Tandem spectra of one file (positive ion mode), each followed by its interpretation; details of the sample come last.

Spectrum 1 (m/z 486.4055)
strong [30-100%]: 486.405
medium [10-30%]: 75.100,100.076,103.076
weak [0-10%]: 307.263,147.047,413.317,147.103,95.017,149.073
No confident match or formula. Observed at 8.6 min.

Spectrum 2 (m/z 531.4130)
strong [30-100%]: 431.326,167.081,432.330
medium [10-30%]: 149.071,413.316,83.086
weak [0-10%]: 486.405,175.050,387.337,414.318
Likely formula C32H54N2O4 ([M+H]+, ion C32H55N2O4+). Observed at 8.6 min.
Assigned peaks: 83.086: C6H11+; 149.071: C8H9N2O+; 167.081: C8H11N2O2+; 175.050: C9H7N2O2+; 387.337: C25H43N2O+; 413.316: C26H41N2O2+; 431.326: C26H43N2O3+

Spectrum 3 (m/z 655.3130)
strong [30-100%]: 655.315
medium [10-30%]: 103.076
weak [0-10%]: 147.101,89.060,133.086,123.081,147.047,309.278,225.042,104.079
Low-mass fragments fit 89.060 C4H9O2+. Possible markers: 89.060 (polyethylene glycol unit). Observed at 8.6 min.

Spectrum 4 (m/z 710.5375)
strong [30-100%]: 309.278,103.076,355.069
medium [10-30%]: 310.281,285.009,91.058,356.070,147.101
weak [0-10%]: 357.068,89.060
Best ion formula, uncertain: C37H76NO11+. Observed at 8.7 min.
Chance of each structure for C37H72O11 [M+NH4]+: CCCCCCCCC=CCCCCCCCC(=O)OCCOCCOCCOCCOCCOCCOCCOCCOCCOC (in silico) 0.13; other 0.87
Assigned peaks: 103.076: C5H11O2+; 147.101: C7H15O3+; 309.278: C20H37O2+

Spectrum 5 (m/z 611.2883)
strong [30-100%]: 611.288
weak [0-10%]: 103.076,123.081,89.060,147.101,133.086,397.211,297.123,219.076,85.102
Low-mass fragments fit 89.060 C4H9O2+, 85.102 C6H13+. Possible markers: 89.060 (polyethylene glycol unit). Observed at 8.7 min.

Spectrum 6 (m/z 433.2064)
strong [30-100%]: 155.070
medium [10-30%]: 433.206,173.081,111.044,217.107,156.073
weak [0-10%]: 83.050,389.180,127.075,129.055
[M+H]+ of C20H32O10; best candidate, uncertain: 1,4,7,14,17,20-hexaoxacyclohexacosane-8,13,21,26-tetrone, O=C1CCCCC(=O)OCCOCCOC(=O)CCCCC(=O)OCCOCCO1. Class: Carboxylic acids and derivatives. Observed at 8.7 min.
Chance of each structure for C20H32O10 [M+H]+: 1,4,7,14,17,20-hexaoxacyclohexacosane-8,13,21,26-tetrone, O=C1CCCCC(=O)OCCOCCOC(=O)CCCCC(=O)OCCOCCO1 0.67; other 0.33
Assigned peaks: 83.050: C5H7O+; 111.044: C6H7O2+; 127.075: C7H11O2+; 129.055: C6H9O3+; 173.081: C8H13O4+; 217.107: C10H17O5+; 389.180: C18H29O9+ (C2H4O lost); 433.206: C20H33O10+ precursor

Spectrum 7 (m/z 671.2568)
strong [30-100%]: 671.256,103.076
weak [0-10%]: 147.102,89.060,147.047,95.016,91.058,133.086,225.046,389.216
Low-mass fragments fit 89.060 C4H9O2+. Possible markers: 89.060 (polyethylene glycol unit). Observed at 8.7 min.

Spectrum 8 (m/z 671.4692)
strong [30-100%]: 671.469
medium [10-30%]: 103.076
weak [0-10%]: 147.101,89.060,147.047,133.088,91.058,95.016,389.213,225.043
Best ion formula, uncertain: C35H68NaO10+. Observed at 8.7 min.
Chance of each structure for C35H68O10 [M+Na]+: CCCCCCCCC=CCCCCCCCC(=O)OCCOCCOCCOCCOCCOCCOCCOCCOC (in silico) 0.15; other 0.85
Assigned peaks: 103.076: C5H11O2+; 147.101: C7H15O3+; 389.213: C17H34NaO8+; 671.469: C35H68NaO10+ precursor

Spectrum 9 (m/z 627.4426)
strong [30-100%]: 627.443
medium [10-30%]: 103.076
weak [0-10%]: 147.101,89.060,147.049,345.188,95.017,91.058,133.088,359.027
Best ion formula, uncertain: C33H64NaO9+. Observed at 8.8 min.
Chance of each structure for C33H64O9 [M+Na]+: CCCCCCCCC=CCCCCCCCC(=O)OCCOCCOCCOCCOCCOCCOCCOC (in silico) 0.15; other 0.85
Assigned peaks: 103.076: C5H11O2+; 147.101: C7H15O3+; 627.443: C33H64NaO9+ precursor

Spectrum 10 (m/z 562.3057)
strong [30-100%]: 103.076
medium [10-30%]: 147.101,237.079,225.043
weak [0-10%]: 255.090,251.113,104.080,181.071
Tentative formulas, best first: C27H48NO9S+ 0.14. Observed at 8.8 min.

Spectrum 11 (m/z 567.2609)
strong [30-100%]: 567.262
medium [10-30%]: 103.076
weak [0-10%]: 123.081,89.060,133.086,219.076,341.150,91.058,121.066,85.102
Low-mass fragments fit 89.060 C4H9O2+, 85.102 C6H13+. Possible markers: 89.060 (polyethylene glycol unit). Observed at 8.8 min.

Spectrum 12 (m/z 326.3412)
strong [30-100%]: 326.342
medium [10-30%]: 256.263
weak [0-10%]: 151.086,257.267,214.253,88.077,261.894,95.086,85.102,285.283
[M+H]+ of C21H43NO; probably amylamine-C16:0, CCCCCCCCCCCCCCCC(=O)NCCCCC or a near isomer. Observed at 8.9 min.
Assigned peaks: 85.102: C6H13+; 88.077: C4H10NO+; 95.086: C7H11+; 214.253: C14H32N+; 256.263: C16H34NO+ (C5H10 lost); 326.342: C21H44NO+ precursor

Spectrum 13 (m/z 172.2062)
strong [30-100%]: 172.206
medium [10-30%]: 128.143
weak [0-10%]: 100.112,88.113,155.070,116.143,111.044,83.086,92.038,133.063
Likely formula C11H25N ([M+H]+, ion C11H26N+). Class: Organonitrogen compounds. Observed at 9.0 min.
Assigned peaks: 83.086: C6H11+ (C5H15N lost); 88.113: C5H14N+ (C6H12 lost); 100.112: C6H14N+ (C5H12 lost); 116.143: C7H18N+ (C4H8 lost); 128.143: C8H18N+ (C3H8 lost); 172.206: C11H26N+ precursor

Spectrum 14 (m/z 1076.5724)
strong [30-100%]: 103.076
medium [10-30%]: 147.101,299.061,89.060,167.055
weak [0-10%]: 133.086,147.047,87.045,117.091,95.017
Low-mass fragments fit 89.060 C4H9O2+, 87.045 C4H7O2+. Observed at 9.0 min.

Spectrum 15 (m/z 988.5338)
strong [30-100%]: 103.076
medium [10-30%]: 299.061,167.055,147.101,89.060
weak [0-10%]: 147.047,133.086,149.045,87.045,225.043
Low-mass fragments fit 89.060 C4H9O2+, 87.045 C4H7O2+. Observed at 9.0 min.

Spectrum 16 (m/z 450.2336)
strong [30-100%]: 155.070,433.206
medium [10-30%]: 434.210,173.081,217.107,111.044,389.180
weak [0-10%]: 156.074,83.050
[M+NH4]+ of C20H32O10, probably 1,4,7,14,17,20-hexaoxacyclohexacosane-8,13,21,26-tetrone, O=C1CCCCC(=O)OCCOCCOC(=O)CCCCC(=O)OCCOCCO1. Class: Carboxylic acids and derivatives. Observed at 9.1 min.
Chance of each structure for C20H32O10 [M+NH4]+: 1,4,7,14,17,20-hexaoxacyclohexacosane-8,13,21,26-tetrone, O=C1CCCCC(=O)OCCOCCOC(=O)CCCCC(=O)OCCOCCO1 0.74; other 0.26
Assigned peaks: 83.050: C5H7O+; 111.044: C6H7O2+; 173.081: C8H13O4+; 217.107: C10H17O5+; 389.180: C18H29O9+ (C2H7NO lost); 433.206: C20H33O10+ (NH3 lost)

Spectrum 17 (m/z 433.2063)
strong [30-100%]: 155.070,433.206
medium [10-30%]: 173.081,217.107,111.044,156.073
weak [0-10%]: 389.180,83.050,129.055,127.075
[M+H]+ of C20H32O10; best candidate, uncertain: 1,4,7,14,17,20-hexaoxacyclohexacosane-8,13,21,26-tetrone, O=C1CCCCC(=O)OCCOCCOC(=O)CCCCC(=O)OCCOCCO1. Class: Carboxylic acids and derivatives. Observed at 9.1 min.
Chance of each structure for C20H32O10 [M+H]+: 1,4,7,14,17,20-hexaoxacyclohexacosane-8,13,21,26-tetrone, O=C1CCCCC(=O)OCCOCCOC(=O)CCCCC(=O)OCCOCCO1 0.67; other 0.33
Assigned peaks: 83.050: C5H7O+; 111.044: C6H7O2+; 127.075: C7H11O2+; 129.055: C6H9O3+; 173.081: C8H13O4+; 217.107: C10H17O5+; 389.180: C18H29O9+ (C2H4O lost); 433.206: C20H33O10+ precursor

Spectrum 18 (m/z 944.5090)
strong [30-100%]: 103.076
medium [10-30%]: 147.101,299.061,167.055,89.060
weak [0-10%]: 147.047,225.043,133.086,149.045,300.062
Low-mass fragments fit 89.060 C4H9O2+. Observed at 9.1 min.

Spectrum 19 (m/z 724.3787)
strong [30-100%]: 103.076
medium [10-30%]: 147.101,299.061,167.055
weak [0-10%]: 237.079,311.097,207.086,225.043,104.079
Tentative formulas, best first: C33H58NO16+ 0.16; C30H62NO16S+ 0.12. Observed at 9.3 min.

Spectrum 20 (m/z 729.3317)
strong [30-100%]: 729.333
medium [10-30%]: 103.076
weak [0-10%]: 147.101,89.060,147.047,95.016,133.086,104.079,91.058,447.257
Low-mass fragments fit 89.060 C4H9O2+. Observed at 9.3 min.

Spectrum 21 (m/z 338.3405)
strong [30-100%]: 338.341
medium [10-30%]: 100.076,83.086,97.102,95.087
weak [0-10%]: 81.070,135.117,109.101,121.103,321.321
Likely formula C22H43NO ([M+H]+, ion C22H44NO+). Class: Fatty Acyls. Observed at 9.3 min.
Assigned peaks: 81.070: C6H9+; 83.086: C6H11+; 95.087: C7H11+; 97.102: C7H13+; 100.076: C5H10NO+; 109.101: C8H13+; 121.103: C9H13+; 135.117: C10H15+; 338.341: C22H44NO+ precursor

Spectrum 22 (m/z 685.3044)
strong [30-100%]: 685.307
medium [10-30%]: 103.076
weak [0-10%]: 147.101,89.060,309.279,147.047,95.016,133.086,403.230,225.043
Low-mass fragments fit 89.060 C4H9O2+. Possible markers: 89.060 (polyethylene glycol unit). Observed at 9.3 min.

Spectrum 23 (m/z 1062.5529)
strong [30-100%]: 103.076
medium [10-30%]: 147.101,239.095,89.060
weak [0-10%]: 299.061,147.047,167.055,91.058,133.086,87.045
Low-mass fragments fit 89.060 C4H9O2+, 87.045 C4H7O2+. Observed at 9.6 min.

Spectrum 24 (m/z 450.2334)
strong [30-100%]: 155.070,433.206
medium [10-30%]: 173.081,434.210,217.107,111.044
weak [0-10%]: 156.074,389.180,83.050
[M+NH4]+ of C20H32O10, probably 1,4,7,14,17,20-hexaoxacyclohexacosane-8,13,21,26-tetrone, O=C1CCCCC(=O)OCCOCCOC(=O)CCCCC(=O)OCCOCCO1. Class: Carboxylic acids and derivatives. Observed at 9.8 min.
Chance of each structure for C20H32O10 [M+NH4]+: 1,4,7,14,17,20-hexaoxacyclohexacosane-8,13,21,26-tetrone, O=C1CCCCC(=O)OCCOCCOC(=O)CCCCC(=O)OCCOCCO1 0.74; other 0.26
Assigned peaks: 83.050: C5H7O+; 111.044: C6H7O2+; 173.081: C8H13O4+; 217.107: C10H17O5+; 389.180: C18H29O9+ (C2H7NO lost); 433.206: C20H33O10+ (NH3 lost)

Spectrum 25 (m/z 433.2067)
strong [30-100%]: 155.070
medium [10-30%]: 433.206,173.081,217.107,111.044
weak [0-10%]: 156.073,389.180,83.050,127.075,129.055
[M+H]+ of C20H32O10; best candidate, uncertain: 1,4,7,14,17,20-hexaoxacyclohexacosane-8,13,21,26-tetrone, O=C1CCCCC(=O)OCCOCCOC(=O)CCCCC(=O)OCCOCCO1. Class: Carboxylic acids and derivatives. Observed at 10.0 min.
Chance of each structure for C20H32O10 [M+H]+: 1,4,7,14,17,20-hexaoxacyclohexacosane-8,13,21,26-tetrone, O=C1CCCCC(=O)OCCOCCOC(=O)CCCCC(=O)OCCOCCO1 0.67; other 0.33
Assigned peaks: 83.050: C5H7O+; 111.044: C6H7O2+; 127.075: C7H11O2+; 129.055: C6H9O3+; 173.081: C8H13O4+; 217.107: C10H17O5+; 389.180: C18H29O9+ (C2H4O lost); 433.206: C20H33O10+ precursor

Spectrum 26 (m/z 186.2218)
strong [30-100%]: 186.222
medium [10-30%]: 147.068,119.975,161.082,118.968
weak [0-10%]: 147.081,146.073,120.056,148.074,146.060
Best ion formula, uncertain: C12H28N+. May be an in-source fragment. Observed at 10.2 min.

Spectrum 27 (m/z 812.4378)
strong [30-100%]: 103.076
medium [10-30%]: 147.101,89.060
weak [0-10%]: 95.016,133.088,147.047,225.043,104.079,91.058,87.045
Low-mass fragments fit 89.060 C4H9O2+, 87.045 C4H7O2+. Observed at 10.2 min.

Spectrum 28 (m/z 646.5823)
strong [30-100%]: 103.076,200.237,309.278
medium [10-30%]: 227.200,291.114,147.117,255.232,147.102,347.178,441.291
Best ion formula, uncertain: C41H76NO4+. Observed at 10.3 min.
Assigned peaks: 103.076: C5H11O2+; 147.102: C7H15O3+; 147.117: C11H15+; 200.237: C13H30N+; 227.200: C14H27O2+; 255.232: C16H31O2+; 309.278: C20H37O2+

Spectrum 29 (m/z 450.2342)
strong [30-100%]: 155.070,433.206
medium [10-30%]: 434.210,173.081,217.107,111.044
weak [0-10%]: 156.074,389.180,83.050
[M+NH4]+ of C20H32O10, probably 1,4,7,14,17,20-hexaoxacyclohexacosane-8,13,21,26-tetrone, O=C1CCCCC(=O)OCCOCCOC(=O)CCCCC(=O)OCCOCCO1. Class: Carboxylic acids and derivatives. Observed at 10.4 min.
Chance of each structure for C20H32O10 [M+NH4]+: 1,4,7,14,17,20-hexaoxacyclohexacosane-8,13,21,26-tetrone, O=C1CCCCC(=O)OCCOCCOC(=O)CCCCC(=O)OCCOCCO1 0.74; other 0.26
Assigned peaks: 83.050: C5H7O+; 111.044: C6H7O2+; 173.081: C8H13O4+; 217.107: C10H17O5+; 389.180: C18H29O9+ (C2H7NO lost); 433.206: C20H33O10+ (NH3 lost)

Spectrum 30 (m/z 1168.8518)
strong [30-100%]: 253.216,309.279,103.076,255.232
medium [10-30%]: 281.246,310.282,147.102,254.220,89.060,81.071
Low-mass fragments fit 89.060 C4H9O2+, 81.071 C6H9+. Possible markers: 89.060 (polyethylene glycol unit). Observed at 10.4 min.

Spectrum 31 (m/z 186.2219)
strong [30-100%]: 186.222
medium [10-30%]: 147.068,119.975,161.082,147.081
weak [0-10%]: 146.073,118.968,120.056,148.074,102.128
Best ion formula, uncertain: C12H28N+. May be an in-source fragment. Observed at 10.5 min.

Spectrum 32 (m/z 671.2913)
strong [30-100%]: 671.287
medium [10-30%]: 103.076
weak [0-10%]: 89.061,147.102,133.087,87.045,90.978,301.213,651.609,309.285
Low-mass fragments fit 89.061 C4H9O2+, 87.045 C4H7O2+. Possible markers: 89.061 (polyethylene glycol unit). Observed at 10.6 min.

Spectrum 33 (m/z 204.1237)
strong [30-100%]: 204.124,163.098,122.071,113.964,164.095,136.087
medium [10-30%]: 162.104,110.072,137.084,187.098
Ion formula C10H14N5+; adduct and structure open. A better scan would help confirm this. Observed at 10.6 min.
Assigned peaks: 110.072: C5H8N3+ (C5H6N2 lost); 122.071: C6H8N3+ (C4H6N2 lost); 136.087: C7H10N3+ (C3H4N2 lost); 137.084: C6H9N4+ (C4H5N lost); 162.104: C9H12N3+ (CH2N2 lost); 163.098: C8H11N4+ (C2H3N lost); 164.095: C7H10N5+ (C3H4 lost); 187.098: C10H11N4+ (NH3 lost); 204.124: C10H14N5+ precursor

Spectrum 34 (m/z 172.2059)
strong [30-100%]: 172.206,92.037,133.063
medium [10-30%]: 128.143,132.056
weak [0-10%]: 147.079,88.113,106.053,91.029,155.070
Best ion formula, uncertain: C11H26N+. A better scan would help confirm this. Observed at 10.7 min.

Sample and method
Species: Homo sapiens
Mass spectrometer: Q Exactive
Preparation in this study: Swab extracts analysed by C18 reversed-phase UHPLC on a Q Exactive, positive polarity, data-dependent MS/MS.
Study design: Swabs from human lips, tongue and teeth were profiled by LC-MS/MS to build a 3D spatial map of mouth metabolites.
Method: C18 RP-UHPLC, Q Exactive, positive mode
Material: mouth swab
Title: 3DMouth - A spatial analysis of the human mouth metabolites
